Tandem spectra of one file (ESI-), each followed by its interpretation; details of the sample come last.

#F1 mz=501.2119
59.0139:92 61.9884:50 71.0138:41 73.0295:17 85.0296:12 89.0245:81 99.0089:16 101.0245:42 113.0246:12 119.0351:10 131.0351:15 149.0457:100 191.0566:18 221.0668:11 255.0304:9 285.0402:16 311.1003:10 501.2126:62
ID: By mass alone: 113.0246 C5H5O3-, 101.0245 C4H5O3-, 99.0089 C4H3O3-, 89.0245 C3H5O3-, 85.0296 C4H5O2-, 73.0295 C3H5O2-, 71.0138 C3H3O2-, 59.0139 C2H3O2-. Commonly read as 89.0245 (lactate), though other structures fit. Collision energy 27.5.

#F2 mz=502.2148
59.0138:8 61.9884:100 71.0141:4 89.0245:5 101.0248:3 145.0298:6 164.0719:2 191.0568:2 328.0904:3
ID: Candidate ion formulas, none certain: C19H36NO14- (score 0.81, explains 94%). If C19H36NO14-: fragments: 145.0298 C9H5O2-, 89.0245 C3H5O3-, 71.0141 C3H3O2-, 59.0138 C2H3O2-. Collision energy 27.5.

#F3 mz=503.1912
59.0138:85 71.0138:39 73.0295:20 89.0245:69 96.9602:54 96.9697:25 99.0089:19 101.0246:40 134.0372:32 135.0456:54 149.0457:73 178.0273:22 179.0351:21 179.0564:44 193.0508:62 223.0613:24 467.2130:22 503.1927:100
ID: Candidate ion formulas, none certain: C26H31O10- (score 0.87, explains 82%). If C26H31O10-: peaks explained: 223.0613 C11H11O5-, 193.0508 C10H9O4-, 179.0564 C6H11O6-, 179.0351 C9H7O4-, 149.0457 C5H9O5-, 135.0456 C8H7O2-, 101.0246 C4H5O3-, 99.0089 C4H3O3-, 89.0245 C3H5O3-, 73.0295 C3H5O2-, 71.0138 C3H3O2-, 59.0138 C2H3O2-. Collision energy 27.5.

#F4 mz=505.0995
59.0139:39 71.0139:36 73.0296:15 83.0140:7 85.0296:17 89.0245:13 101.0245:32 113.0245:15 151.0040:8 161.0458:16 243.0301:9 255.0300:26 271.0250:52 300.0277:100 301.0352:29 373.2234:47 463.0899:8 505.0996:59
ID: By mass alone: 113.0245 C5H5O3-, 101.0245 C4H5O3-, 89.0245 C3H5O3-, 85.0296 C4H5O2-, 83.0140 C4H3O2-, 73.0296 C3H5O2-, 71.0139 C3H3O2-, 59.0139 C2H3O2-. Collision energy 27.5.

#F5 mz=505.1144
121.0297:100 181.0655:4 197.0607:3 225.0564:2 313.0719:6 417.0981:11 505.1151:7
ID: Ion formula probably C27H21O10-. Collision energy 27.5.
Peaks:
m/z 121.0297 C7H5O2-
m/z 313.0719 C17H13O6-
m/z 417.0981 C24H17O7- loss of C3H4O3
m/z 505.1151 precursor

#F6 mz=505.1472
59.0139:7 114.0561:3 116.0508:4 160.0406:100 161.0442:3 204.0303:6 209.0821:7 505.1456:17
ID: By mass alone: 59.0139 C2H3O2-. Candidate ion formulas, none certain: C23H25N2O11- (score 0.31, explains 90%). Collision energy 27.5.

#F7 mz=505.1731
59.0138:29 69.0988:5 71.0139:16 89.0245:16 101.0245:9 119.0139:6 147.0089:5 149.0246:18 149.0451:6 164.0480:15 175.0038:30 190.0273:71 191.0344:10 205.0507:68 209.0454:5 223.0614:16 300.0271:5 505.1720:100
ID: [M-H]- of C25H30O11; a weak lead is COc1cc(C=CC(=O)OCC2OC(OCCc3ccc(O)cc3)C(O)C(O)C2O)cc(OC)c1O or something close to it. Likely class: Cinnamic acids and derivatives. Collision energy 27.5.
Peaks:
m/z 59.0138 C2H3O2-
m/z 71.0139 C3H3O2-
m/z 89.0245 C3H5O3-
m/z 101.0245 C4H5O3-
m/z 149.0246 C8H5O3-
m/z 149.0451 C5H9O5-
m/z 164.0480 C9H8O3-•
m/z 190.0273 C10H6O4-•
m/z 191.0344 C10H7O4-
m/z 205.0507 C11H9O4-
m/z 209.0454 C10H9O5-
m/z 223.0614 C11H11O5-
m/z 505.1720 precursor
Chance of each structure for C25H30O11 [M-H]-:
0.59 COc1cc(C=CC(=O)OCC2OC(OCCc3ccc(O)cc3)C(O)C(O)C2O)cc(OC)c1O
0.41 something else

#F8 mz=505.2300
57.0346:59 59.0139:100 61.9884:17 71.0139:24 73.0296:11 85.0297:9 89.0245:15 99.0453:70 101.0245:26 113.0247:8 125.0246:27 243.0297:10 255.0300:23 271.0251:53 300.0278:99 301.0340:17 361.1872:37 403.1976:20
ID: Ion formula probably C23H37O12-. Collision energy 27.5.
Peaks:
m/z 57.0346 C3H5O-
m/z 59.0139 C2H3O2-
m/z 71.0139 C3H3O2-
m/z 73.0296 C3H5O2-
m/z 85.0297 C4H5O2-
m/z 89.0245 C3H5O3-
m/z 99.0453 C5H7O2-
m/z 101.0245 C4H5O3-
m/z 113.0247 C5H5O3-
m/z 125.0246 C6H5O3-
m/z 243.0297 C13H7O5-
m/z 361.1872 C17H29O8-
m/z 403.1976 C19H31O9-

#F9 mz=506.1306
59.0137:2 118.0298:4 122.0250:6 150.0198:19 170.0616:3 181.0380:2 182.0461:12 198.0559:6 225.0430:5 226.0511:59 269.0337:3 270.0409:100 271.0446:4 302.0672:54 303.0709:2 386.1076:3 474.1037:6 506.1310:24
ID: Ion formula probably C23H24NO12-. Collision energy 27.5.
Peaks:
m/z 122.0250 C6H4NO2-
m/z 150.0198 C7H4NO3-
m/z 182.0461 C8H8NO4-
m/z 198.0559 C12H8NO2-
m/z 226.0511 C13H8NO3-
m/z 270.0409 C14H8NO5-
m/z 302.0672 C15H12NO6-
m/z 474.1037 C22H20NO11- loss of CH4O
m/z 506.1310 precursor

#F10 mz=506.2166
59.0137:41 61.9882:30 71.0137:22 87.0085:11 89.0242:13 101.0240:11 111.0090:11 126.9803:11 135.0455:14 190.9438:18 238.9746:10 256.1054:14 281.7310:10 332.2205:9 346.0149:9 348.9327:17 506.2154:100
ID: By mass alone: 111.0090 C5H3O3-, 101.0240 C4H5O3-, 89.0242 C3H5O3-, 87.0085 C3H3O3-, 71.0137 C3H3O2-, 59.0137 C2H3O2-. Commonly read as 89.0242 (lactate), though other structures fit. Collision energy 27.5.

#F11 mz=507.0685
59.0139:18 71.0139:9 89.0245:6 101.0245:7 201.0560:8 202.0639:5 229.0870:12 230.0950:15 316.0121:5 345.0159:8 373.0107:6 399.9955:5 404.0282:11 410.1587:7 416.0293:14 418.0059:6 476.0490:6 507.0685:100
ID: Neutral losses: C6H10O5 to 345.0159. By mass alone: 101.0245 C4H5O3-, 89.0245 C3H5O3-, 71.0139 C3H3O2-, 59.0139 C2H3O2-. Commonly read as 89.0245 (lactate), though other structures fit. Collision energy 27.5.

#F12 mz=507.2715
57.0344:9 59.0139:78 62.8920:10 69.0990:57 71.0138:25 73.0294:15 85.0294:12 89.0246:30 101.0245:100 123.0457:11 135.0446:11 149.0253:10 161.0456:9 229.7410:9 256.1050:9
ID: By mass alone: 123.0457 C7H7O2-, 101.0245 C4H5O3-, 89.0246 C3H5O3-, 85.0294 C4H5O2-, 73.0294 C3H5O2-, 71.0138 C3H3O2-, 59.0139 C2H3O2-, 57.0344 C3H5O-. Commonly read as 89.0246 (lactate), though other structures fit. Collision energy 27.5.

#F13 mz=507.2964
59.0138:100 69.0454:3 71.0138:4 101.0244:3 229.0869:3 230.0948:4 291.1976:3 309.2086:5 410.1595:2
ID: Likely formula C28H44O8 ([M-H]-, ion C28H43O8-). Likely class: Prenol lipids. Collision energy 27.5.
Peaks:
m/z 59.0138 C2H3O2-
m/z 309.2086 C18H29O4-

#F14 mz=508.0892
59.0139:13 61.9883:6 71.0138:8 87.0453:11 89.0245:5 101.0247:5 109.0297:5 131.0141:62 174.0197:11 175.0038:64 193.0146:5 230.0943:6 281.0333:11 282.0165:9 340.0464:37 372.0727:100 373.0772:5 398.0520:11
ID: Candidate ion formulas, none certain: C25H18NO11- (score 0.60, explains 97%). If right, neutral C25H19NO11, [M-H]-. If C25H18NO11-: fragments: 398.0520 C19H12NO9-, 372.0727 C18H14NO8-, 340.0464 C17H10NO7-, 193.0146 C9H5O5-, 109.0297 C6H5O2-, 101.0247 C4H5O3-, 89.0245 C3H5O3-, 87.0453 C4H7O2-, 71.0138 C3H3O2-, 59.0139 C2H3O2-. Collision energy 27.5.

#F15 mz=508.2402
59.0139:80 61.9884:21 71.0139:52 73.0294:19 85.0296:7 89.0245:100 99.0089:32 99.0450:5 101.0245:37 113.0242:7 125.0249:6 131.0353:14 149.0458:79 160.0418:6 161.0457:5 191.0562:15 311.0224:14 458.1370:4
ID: Ion formula probably C22H38NO12-. Collision energy 27.5.
Peaks:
m/z 59.0139 C2H3O2-
m/z 71.0139 C3H3O2-
m/z 73.0294 C3H5O2-
m/z 85.0296 C4H5O2-
m/z 89.0245 C3H5O3-
m/z 99.0089 C4H3O3-
m/z 99.0450 C5H7O2-
m/z 101.0245 C4H5O3-
m/z 113.0242 C5H5O3-
m/z 125.0249 C6H5O3-
m/z 131.0353 C5H7O4-
m/z 149.0458 C5H9O5-
m/z 161.0457 C6H9O5-
m/z 191.0562 C7H11O6-

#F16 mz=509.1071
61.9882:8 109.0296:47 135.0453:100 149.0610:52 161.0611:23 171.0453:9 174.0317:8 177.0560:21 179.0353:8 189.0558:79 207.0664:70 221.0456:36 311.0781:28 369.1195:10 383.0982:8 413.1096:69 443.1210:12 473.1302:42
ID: Likely formula C20H26O13 ([M+Cl]-, ion C20H26ClO13-). Collision energy 27.5.
Peaks:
m/z 109.0296 C6H5O2-
m/z 135.0453 C8H7O2-
m/z 149.0610 C9H9O2-
m/z 161.0611 C10H9O2-
m/z 171.0453 C11H7O2-
m/z 177.0560 C10H9O3-
m/z 179.0353 C9H7O4-
m/z 189.0558 C11H9O3-
m/z 207.0664 C11H11O4-
m/z 221.0456 C11H9O5-
m/z 311.0781 C14H15O8-
m/z 369.1195 C17H21O9-
m/z 413.1096 C18H21O11- loss of C2H5ClO2
m/z 443.1210 C19H23O12- loss of CH3ClO
m/z 473.1302 C20H25O13- loss of HCl

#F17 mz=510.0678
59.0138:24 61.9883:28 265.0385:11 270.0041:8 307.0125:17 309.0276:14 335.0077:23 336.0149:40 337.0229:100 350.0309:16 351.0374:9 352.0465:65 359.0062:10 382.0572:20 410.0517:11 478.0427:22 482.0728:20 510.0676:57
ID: Neutral losses: CO to 482.0728, CH4O to 478.0427. Candidate ion formulas, none certain: C24H16NO12- (score 0.72, explains 97%). If C24H16NO12-: main product ions: 482.0728 C23H16NO11-, 478.0427 C23H12NO11-, 410.0517 C20H12NO9-, 382.0572 C19H12NO8-, 352.0465 C18H10NO7-, 351.0374 C15H11O10-, 59.0138 C2H3O2-. Collision energy 27.5.

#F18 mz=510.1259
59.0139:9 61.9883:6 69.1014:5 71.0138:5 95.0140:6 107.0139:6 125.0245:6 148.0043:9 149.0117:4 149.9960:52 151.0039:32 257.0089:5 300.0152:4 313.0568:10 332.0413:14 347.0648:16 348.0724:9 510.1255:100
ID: Ion formula probably C22H24NO13-. Collision energy 27.5.
Peaks:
m/z 59.0139 C2H3O2-
m/z 71.0138 C3H3O2-
m/z 95.0140 C5H3O2-
m/z 125.0245 C6H5O3-
m/z 313.0568 C13H13O9-
m/z 332.0413 C15H10NO8-
m/z 347.0648 C16H13NO8-•
m/z 348.0724 C16H14NO8-
m/z 510.1255 precursor

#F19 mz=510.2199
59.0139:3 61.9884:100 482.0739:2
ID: Candidate ion formulas, none certain: C21H36NO13- (score 0.58, explains 84%). Collision energy 27.5.

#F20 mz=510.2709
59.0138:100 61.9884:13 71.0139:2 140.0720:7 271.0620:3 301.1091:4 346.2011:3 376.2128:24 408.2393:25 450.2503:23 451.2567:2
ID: Ion formula probably C26H40NO9-. Collision energy 27.5.
Peaks:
m/z 59.0138 C2H3O2-
m/z 140.0720 C7H10NO2-
m/z 376.2128 C21H30NO5-
m/z 408.2393 C22H34NO6-
m/z 450.2503 C24H36NO7- loss of C2H4O2

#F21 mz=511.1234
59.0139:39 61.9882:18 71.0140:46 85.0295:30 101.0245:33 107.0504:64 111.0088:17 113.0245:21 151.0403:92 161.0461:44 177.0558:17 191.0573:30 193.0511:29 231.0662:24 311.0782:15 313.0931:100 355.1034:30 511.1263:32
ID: By mass alone: 113.0245 C5H5O3-, 111.0088 C5H3O3-, 107.0504 C7H7O-, 101.0245 C4H5O3-, 85.0295 C4H5O2-, 71.0140 C3H3O2-, 59.0139 C2H3O2-. Commonly read as 113.0245 (hexuronic acid or hexose fragment), though other structures fit. Collision energy 27.5.

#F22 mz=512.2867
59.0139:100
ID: By mass alone: 59.0139 C2H3O2-. Candidate ion formulas, none certain: C26H42NO9- (score 0.88, explains 100%). If right, neutral C26H43NO9, [M-H]-. Collision energy 27.5.

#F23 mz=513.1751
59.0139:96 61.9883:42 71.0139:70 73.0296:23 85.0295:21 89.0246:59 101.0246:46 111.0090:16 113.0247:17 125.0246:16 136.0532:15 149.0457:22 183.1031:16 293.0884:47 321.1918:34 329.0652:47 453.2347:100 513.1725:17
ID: By mass alone: 125.0246 C6H5O3-, 113.0247 C5H5O3-, 111.0090 C5H3O3-, 101.0246 C4H5O3-, 89.0246 C3H5O3-, 85.0295 C4H5O2-, 73.0296 C3H5O2-, 71.0139 C3H3O2-, 59.0139 C2H3O2-. Commonly read as 113.0247 (hexuronic acid or hexose fragment), 89.0246 (lactate), though other structures fit. Collision energy 27.5.

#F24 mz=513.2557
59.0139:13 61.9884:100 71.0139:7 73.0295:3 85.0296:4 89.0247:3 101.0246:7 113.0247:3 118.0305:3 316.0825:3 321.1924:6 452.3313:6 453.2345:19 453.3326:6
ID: Ion formula C22H41O13-; adduct and structure open. Some main peaks are unassigned, so the spectrum may be mixed. Collision energy 27.5.

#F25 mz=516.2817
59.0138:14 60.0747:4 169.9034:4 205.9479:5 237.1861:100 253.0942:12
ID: Candidate ion formulas, none certain: C25H42NO10- (score 0.78, explains 74%). If C25H42NO10-: main product ions: 253.0942 C9H17O8-, 237.1861 C15H25O2-, 59.0138 C2H3O2-. Collision energy 27.5.

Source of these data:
Species named by the depositors: Aconitum carmichaelii
MS platform: Q Exactive
Data set: Reference metabolome of Aconitum carmichaelii, several tissues, redundant spectra removed
